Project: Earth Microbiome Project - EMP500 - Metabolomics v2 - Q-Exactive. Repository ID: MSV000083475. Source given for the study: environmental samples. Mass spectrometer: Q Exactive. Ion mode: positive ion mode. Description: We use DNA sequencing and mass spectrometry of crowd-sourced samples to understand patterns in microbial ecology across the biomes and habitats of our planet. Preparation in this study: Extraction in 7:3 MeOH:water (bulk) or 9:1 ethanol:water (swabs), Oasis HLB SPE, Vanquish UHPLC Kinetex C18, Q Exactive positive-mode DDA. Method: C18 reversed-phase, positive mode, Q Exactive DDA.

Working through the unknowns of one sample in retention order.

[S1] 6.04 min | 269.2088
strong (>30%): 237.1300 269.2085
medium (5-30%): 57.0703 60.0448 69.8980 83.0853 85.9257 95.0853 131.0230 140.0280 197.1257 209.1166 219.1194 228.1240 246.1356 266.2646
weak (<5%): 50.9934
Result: Small ions: 60.0448 C2H6NO+, 57.0703 C4H9+. No confident formula. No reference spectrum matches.

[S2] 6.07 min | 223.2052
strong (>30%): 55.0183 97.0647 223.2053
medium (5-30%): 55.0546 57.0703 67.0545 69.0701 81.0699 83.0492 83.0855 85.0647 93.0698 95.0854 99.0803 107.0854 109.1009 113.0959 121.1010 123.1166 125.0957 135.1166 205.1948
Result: Ion C15H27O+, likely [M+H]+ of C15H26O; structure open. Estimated probability 0.85.
Peak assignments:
  55.0183 = C3H3O+ (loss of C12H24)
  55.0546 = C4H7+ (loss of C11H20O)
  57.0703 = C4H9+ (loss of C11H18O)
  67.0545 = C5H7+ (loss of C10H20O)
  69.0701 = C5H9+ (loss of C10H18O)
  81.0699 = C6H9+ (loss of C9H18O)
  83.0492 = C5H7O+ (loss of C10H20)
  83.0855 = C6H11+ (loss of C9H16O)
  85.0647 = C5H9O+ (loss of C10H18)
  93.0698 = C7H9+ (loss of C8H18O)
  95.0854 = C7H11+ (loss of C8H16O)
  97.0647 = C6H9O+ (loss of C9H18)
  99.0803 = C6H11O+ (loss of C9H16)
  107.0854 = C8H11+ (loss of C7H16O)
  109.1009 = C8H13+ (loss of C7H14O)
  113.0959 = C7H13O+ (loss of C8H14)
  121.1010 = C9H13+ (loss of C6H14O)
  123.1166 = C9H15+ (loss of C6H12O)
  125.0957 = C8H13O+ (loss of C7H14)
  135.1166 = C10H15+ (loss of C5H12O)
  205.1948 = C15H25+ (loss of H2O)
  223.2053 = precursor

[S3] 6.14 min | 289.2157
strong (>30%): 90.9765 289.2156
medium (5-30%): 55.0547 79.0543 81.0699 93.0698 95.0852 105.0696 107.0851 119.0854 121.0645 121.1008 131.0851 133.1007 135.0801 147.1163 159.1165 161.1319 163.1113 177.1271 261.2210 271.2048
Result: The ion is C19H29O2+. Estimated probability 1.00.
Peak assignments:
  55.0547 = C4H7+
  79.0543 = C6H7+
  81.0699 = C6H9+
  93.0698 = C7H9+ (loss of C12H20O2)
  95.0852 = C7H11+ (loss of C12H18O2)
  105.0696 = C8H9+ (loss of C11H20O2)
  107.0851 = C8H11+ (loss of C11H18O2)
  119.0854 = C9H11+ (loss of C10H18O2)
  121.0645 = C8H9O+ (loss of C11H20O)
  121.1008 = C9H13+ (loss of C10H16O2)
  131.0851 = C10H11+ (loss of C9H18O2)
  133.1007 = C10H13+ (loss of C9H16O2)
  135.0801 = C9H11O+ (loss of C10H18O)
  147.1163 = C11H15+ (loss of C8H14O2)
  159.1165 = C12H15+ (loss of C7H14O2)
  161.1319 = C12H17+ (loss of C7H12O2)
  163.1113 = C11H15O+ (loss of C8H14O)
  177.1271 = C12H17O+ (loss of C7H12O)
  261.2210 = C18H29O+ (loss of CO)
  271.2048 = C19H27O+ (loss of H2O)
  289.2156 = precursor

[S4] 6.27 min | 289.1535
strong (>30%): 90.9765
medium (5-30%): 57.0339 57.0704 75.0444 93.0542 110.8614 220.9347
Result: Likely inorganic or metal-containing ion. Estimated probability 0.80.

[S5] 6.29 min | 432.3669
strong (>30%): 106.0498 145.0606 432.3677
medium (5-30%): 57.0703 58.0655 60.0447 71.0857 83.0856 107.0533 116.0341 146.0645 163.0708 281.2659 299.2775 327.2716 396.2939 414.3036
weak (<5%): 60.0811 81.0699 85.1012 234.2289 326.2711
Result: Small ions: 145.0606 C5H9N2O3+, 116.0341 C4H6NO3+, 106.0498 C3H8NO3+, 85.1012 C6H13+, 83.0856 C6H11+, 71.0857 C5H11+, 60.0811 C3H10N+, 60.0447 C2H6NO+, 58.0655 C3H8N+. No confident formula. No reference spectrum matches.

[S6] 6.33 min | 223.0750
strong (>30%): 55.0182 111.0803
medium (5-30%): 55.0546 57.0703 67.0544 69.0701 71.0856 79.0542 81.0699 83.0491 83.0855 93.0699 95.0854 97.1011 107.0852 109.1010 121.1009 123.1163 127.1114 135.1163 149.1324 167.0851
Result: Ion C15H11O2+, likely [M+H]+ of C15H10O2; structure open.

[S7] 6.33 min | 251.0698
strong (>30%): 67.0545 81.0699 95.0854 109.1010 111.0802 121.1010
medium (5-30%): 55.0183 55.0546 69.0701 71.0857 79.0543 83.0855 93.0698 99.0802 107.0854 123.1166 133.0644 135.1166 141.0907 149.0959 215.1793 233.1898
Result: Tentative composition C16H11O3+.

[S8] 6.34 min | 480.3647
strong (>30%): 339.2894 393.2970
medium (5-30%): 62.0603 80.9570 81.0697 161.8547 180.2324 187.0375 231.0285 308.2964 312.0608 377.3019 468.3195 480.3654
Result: Tentative composition C26H51NNaO5+. Another ion of the same compound would help confirm this. Estimated probability 0.56.
Peak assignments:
  62.0603 = C2H8NO+
  81.0697 = C6H9+
  339.2894 = C21H39O3+ (loss of C5H12NNaO2)
  377.3019 = C22H42NaO3+ (loss of C4H9NO2)
  393.2970 = C22H42NaO4+ (loss of C4H9NO)
  480.3654 = precursor

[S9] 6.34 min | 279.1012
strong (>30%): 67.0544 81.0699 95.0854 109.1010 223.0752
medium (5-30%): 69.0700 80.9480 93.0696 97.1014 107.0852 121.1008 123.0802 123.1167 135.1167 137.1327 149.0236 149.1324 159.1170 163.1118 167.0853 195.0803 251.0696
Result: Tentative composition C18H15O3+. Estimated probability 0.76.
Peak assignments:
  67.0544 = C5H7+
  81.0699 = C6H9+ (loss of C12H6O3)
  93.0696 = C7H9+ (loss of C11H6O3)
  149.0236 = C8H5O3+ (loss of C10H10)
  167.0853 = C13H11+ (loss of C5H4O3)
  195.0803 = C14H11O+ (loss of C4H4O2)
  223.0752 = C15H11O2+ (loss of C3H4O)
  251.0696 = C16H11O3+ (loss of C2H4)

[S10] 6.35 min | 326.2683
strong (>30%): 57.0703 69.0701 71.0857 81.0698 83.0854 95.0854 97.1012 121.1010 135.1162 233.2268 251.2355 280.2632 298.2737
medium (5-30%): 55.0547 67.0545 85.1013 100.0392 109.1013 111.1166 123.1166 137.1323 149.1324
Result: A weak lead: FA 17:0;O amide of glycine, C19H37NO4, [M+H-H2O]+. Estimated probability 0.75.
Peak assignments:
  55.0547 = C4H7+
  57.0703 = C4H9+
  67.0545 = C5H7+
  69.0701 = C5H9+
  71.0857 = C5H11+
  81.0698 = C6H9+
  83.0854 = C6H11+
  85.1013 = C6H13+
  95.0854 = C7H11+
  97.1012 = C7H13+
  100.0392 = C4H6NO2+
  109.1013 = C8H13+
  111.1166 = C8H15+
  121.1010 = C9H13+
  123.1166 = C9H15+
  135.1162 = C10H15+ (loss of C9H21NO3)
  137.1323 = C10H17+ (loss of C9H19NO3)
  149.1324 = C11H17+ (loss of C8H19NO3)
  233.2268 = C17H29+ (loss of C2H7NO3)
  280.2632 = C18H34NO+ (loss of CH2O2)
  298.2737 = C18H36NO2+ (loss of CO)

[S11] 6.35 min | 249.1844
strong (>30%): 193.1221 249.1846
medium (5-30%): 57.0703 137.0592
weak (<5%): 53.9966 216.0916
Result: Likely 3',5'-Bis(tert-butyl)-4'-hydroxyacetophenone, CC(=O)c1cc(C(C)(C)C)c(O)c(C(C)(C)C)c1 (C16H24O2, [M+H]+). Estimated probability 0.76.
Peak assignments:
  57.0703 = C4H9+ from *C(C)(C)C
  137.0592 = C8H9O2+ (loss of C8H16)
  193.1221 = C12H17O2+ from *c1cc(C(C)=O)cc(C(C)(C)C)c1O
  249.1846 = precursor
Structure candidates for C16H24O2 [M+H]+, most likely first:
  3',5'-Bis(tert-butyl)-4'-hydroxyacetophenone, CC(=O)c1cc(C(C)(C)C)c(O)c(C(C)(C)C)c1: 0.76
  1-(3,5-ditert-butyl-2-hydroxyphenyl)ethanone, CC(=O)c1cc(C(C)(C)C)cc(C(C)(C)C)c1O: 0.03
  7-tert-butyl-2,2,8-trimethyl-3,4-dihydrochromen-6-ol, Cc1c2c(cc(O)c1C(C)(C)C)CCC(C)(C)O2: 0.03
  not listed: 0.18

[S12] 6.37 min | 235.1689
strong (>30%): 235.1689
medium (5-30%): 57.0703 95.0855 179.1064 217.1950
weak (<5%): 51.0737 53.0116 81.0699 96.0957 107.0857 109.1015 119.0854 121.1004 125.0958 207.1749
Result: Likely 3,5-Ditert-butyl-4-hydroxybenzaldehyde, CC(C)(C)c1cc(C=O)cc(C(C)(C)C)c1O (C15H22O2, [M+H]+). Estimated probability 0.83.
Peak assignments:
  57.0703 = C4H9+ from *C(C)(C)C
  81.0699 = C6H9+ (loss of C9H14O2)
  95.0855 = C7H11+ (loss of C8H12O2)
  107.0857 = C8H11+ (loss of C7H12O2)
  109.1015 = C8H13+ (loss of C7H10O2)
  119.0854 = C9H11+ (loss of C6H12O2)
  121.1004 = C9H13+ (loss of C6H10O2)
  125.0958 = C8H13O+ (loss of C7H10O)
  179.1064 = C11H15O2+ from *c1cc(C=O)cc(C(C)(C)C)c1O
  207.1749 = C14H23O+ (loss of CO)
  235.1689 = precursor
Structure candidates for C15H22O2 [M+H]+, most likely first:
  3,5-Ditert-butyl-4-hydroxybenzaldehyde, CC(C)(C)c1cc(C=O)cc(C(C)(C)C)c1O: 0.83
  3,5-Di-tert-butylsalicylaldehyde, CC(C)(C)c1cc(C=O)c(O)c(C(C)(C)C)c1: 0.06
  not listed: 0.11

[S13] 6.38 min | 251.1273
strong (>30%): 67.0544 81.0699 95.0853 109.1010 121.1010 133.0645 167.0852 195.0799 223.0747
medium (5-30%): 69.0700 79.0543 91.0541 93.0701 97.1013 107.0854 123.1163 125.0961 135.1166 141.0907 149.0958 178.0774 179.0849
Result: Ion C14H19O4+, likely [M+H]+ of C14H18O4; structure open. Estimated probability 0.77.
Peak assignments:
  67.0544 = C5H7+ (loss of C9H12O4)
  69.0700 = C5H9+ (loss of C9H10O4)
  79.0543 = C6H7+ (loss of C8H12O4)
  81.0699 = C6H9+ (loss of C8H10O4)
  91.0541 = C7H7+ (loss of C7H12O4)
  93.0701 = C7H9+ (loss of C7H10O4)
  95.0853 = C7H11+ (loss of C7H8O4)
  97.1013 = C7H13+ (loss of C7H6O4)
  107.0854 = C8H11+ (loss of C6H8O4)
  109.1010 = C8H13+ (loss of C6H6O4)
  121.1010 = C9H13+ (loss of C5H6O4)
  123.1163 = C9H15+ (loss of C5H4O4)
  125.0961 = C8H13O+ (loss of C6H6O3)
  133.0645 = C9H9O+ (loss of C5H10O3)
  135.1166 = C10H15+ (loss of C4H4O4)
  141.0907 = C8H13O2+ (loss of C6H6O2)
  149.0958 = C10H13O+ (loss of C4H6O3)
  167.0852 = C13H11+ (loss of CH8O4)
  178.0774 = C14H10+•
  179.0849 = C14H11+ (loss of H8O4)

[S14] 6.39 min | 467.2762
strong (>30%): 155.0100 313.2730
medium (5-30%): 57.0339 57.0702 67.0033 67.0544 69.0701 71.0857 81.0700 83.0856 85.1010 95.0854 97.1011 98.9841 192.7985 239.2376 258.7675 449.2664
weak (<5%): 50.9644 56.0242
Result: Tentative composition C22H44O8P+. Class: Glycerophospholipids. Estimated probability 0.68.
Peak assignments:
  57.0339 = C3H5O+
  57.0702 = C4H9+
  67.0033 = H3O4+
  67.0544 = C5H7+
  69.0701 = C5H9+
  71.0857 = C5H11+
  81.0700 = C6H9+
  83.0856 = C6H11+
  85.1010 = C6H13+
  95.0854 = C7H11+
  97.1011 = C7H13+
  98.9841 = H4O4P+
  155.0100 = C3H8O5P+
  239.2376 = C16H31O+
  313.2730 = C19H37O3+ (loss of C3H7O5P)
  449.2664 = C22H42O7P+ (loss of H2O)

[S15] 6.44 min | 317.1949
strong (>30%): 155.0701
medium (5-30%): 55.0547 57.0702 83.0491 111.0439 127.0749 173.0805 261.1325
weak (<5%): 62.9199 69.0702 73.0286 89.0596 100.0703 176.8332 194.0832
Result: Tentative composition C16H29O6+. Estimated probability 0.81.
Peak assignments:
  55.0547 = C4H7+
  57.0702 = C4H9+
  83.0491 = C5H7O+
  89.0596 = C4H9O2+
  111.0439 = C6H7O2+
  127.0749 = C7H11O2+ (loss of C9H18O4)
  155.0701 = C8H11O3+ (loss of C8H18O3)
  173.0805 = C8H13O4+ (loss of C8H16O2)
  261.1325 = C12H21O6+ (loss of C4H8)
Structure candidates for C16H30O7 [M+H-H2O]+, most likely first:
  6-[2-[2-(2-butoxyethoxy)ethoxy]ethoxy]-6-oxohexanoic acid, CCCCOCCOCCOCCOC(=O)CCCCC(=O)O: 0.18
  CCCCOCCOCCOC(=O)CCCCC(=O)OCCO (in silico): 0.06
  not listed: 0.76
